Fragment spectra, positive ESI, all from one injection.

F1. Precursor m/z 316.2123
81.074[0.040]; 102.091[0.359] "C5H12NO+"; 123.116[0.195] "C9H15+"; 128.107[0.105] "C7H14NO+"; 133.029[0.038] "C8H5O2+"; 171.096[0.036]; 238.057[0.042]; 255.119[0.044]; 277.073[0.036]; 316.211[1.000] "C16H30NO5+ precursor"
-> Ion C16H30NO5+, likely [M+H]+ of C16H29NO5; structure open. This scan alone may not settle the call. (p = 0.75). Retention 1.8 min.
Structure candidates for C16H29NO5 [M+H]+, most likely first: COC(=O)CCC(=O)OCCN1C(C)(C)CC(O)CC1(C)C (28%) | not listed (72%)

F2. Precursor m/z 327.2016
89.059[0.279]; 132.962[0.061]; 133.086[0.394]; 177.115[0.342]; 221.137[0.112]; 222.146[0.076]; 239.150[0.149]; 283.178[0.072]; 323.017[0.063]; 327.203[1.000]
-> Tentatively heptaethylene glycol, OCCOCCOCCOCCOCCOCCOCCO (C14H30O8, [M+H]+). Retention 1.8 min.

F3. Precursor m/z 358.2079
87.042[0.110]; 89.059[0.100] "C4H9O2+"; 103.038[0.319] "C4H7O3+"; 131.074[0.100]; 133.085[0.227] "C6H13O3+"; 235.121[0.196]; 323.166[0.145]; 341.182[1.000] "C15H25N4O5+"; 342.184[0.135]; 358.210[0.372] "C15H28N5O5+ precursor"
-> Tentative composition C15H28N5O5+. (p = 0.53). Retention 1.9 min.

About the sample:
Species: Homo sapiens
MS platform: maXis 4G
Study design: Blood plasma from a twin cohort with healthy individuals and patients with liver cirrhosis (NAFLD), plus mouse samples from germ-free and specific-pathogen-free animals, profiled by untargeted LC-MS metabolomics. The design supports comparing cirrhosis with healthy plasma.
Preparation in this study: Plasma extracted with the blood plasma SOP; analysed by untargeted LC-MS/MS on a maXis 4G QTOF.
Clinical group: liver cirrhosis
Material: blood plasma
Title: Nobel twin study blood plasma
